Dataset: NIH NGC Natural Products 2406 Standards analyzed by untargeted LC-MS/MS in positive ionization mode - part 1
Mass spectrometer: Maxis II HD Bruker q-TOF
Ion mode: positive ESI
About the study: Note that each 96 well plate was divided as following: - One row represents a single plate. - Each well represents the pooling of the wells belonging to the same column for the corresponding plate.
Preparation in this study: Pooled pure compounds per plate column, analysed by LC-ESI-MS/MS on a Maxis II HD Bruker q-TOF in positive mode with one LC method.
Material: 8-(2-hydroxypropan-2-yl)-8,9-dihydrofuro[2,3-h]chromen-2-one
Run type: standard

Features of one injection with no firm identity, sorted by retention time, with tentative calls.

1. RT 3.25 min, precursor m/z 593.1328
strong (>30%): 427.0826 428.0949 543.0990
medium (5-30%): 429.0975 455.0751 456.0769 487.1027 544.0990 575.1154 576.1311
Best ion formula, uncertain: C32H24NaO10+. What was isolated is the M+2 isotope of that ion.

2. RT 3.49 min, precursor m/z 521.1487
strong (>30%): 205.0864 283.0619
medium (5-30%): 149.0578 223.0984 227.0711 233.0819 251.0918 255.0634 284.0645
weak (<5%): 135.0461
Fragments: 283.0619 C16H11O5+, 233.0819 C13H13O4+, 223.0984 C12H15O4+, 205.0864 C12H13O3+. Best ion formula, uncertain: C28H25O10+.

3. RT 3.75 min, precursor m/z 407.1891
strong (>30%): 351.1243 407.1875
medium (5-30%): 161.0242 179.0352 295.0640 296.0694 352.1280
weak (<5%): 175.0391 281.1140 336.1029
Mass differences fit C4H8 to 351.1243. Main product ions: 351.1243 C21H19O5+, 179.0352 C9H7O4+, 175.0391 C10H7O3+, 161.0242 C9H5O3+. Best ion formula, uncertain: C25H27O5+.

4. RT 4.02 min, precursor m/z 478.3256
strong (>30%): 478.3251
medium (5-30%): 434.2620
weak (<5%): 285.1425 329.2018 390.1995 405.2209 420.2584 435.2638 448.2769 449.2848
[M+H]+ of C33H39N3; best candidate, uncertain: CCN=C1C=CC(=C(c2ccc(N(CC)CC)cc2)c2ccc(N(CC)CC)cc2)c2ccccc21. Class: Benzene and substituted derivatives.
Ranked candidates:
CCN=C1C=CC(=C(c2ccc(N(CC)CC)cc2)c2ccc(N(CC)CC)cc2)c2ccccc21 as [M+H]+: 53%
cascade blue, CCNc1cc(C(=C2C=CC(=[N+](CC)CC)C=C2)c2ccc(N(CC)CC)cc2)cc2ccccc12 as [M]+: 8%
CCN=C1C=C(c2ccc(N(CC)CC)cc2)C(=Cc2ccc(N(CC)CC)cc2)c2ccccc21 as [M+H]+: 6%
something else: 33%

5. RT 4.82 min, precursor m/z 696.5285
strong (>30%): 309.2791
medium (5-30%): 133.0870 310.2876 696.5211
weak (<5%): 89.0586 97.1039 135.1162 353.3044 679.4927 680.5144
Tentatively CCCCCCCCC=CCCCCCCCC(=O)OCCOCCOCCOCCOCCOCCOCCOCCOCCO or a related isomer (C36H70O11, [M+NH4]+).
Ranked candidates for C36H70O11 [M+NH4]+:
CCCCCCCCC=CCCCCCCCC(=O)OCCOCCOCCOCCOCCOCCOCCOCCOCCO: 62%
something else: 38%
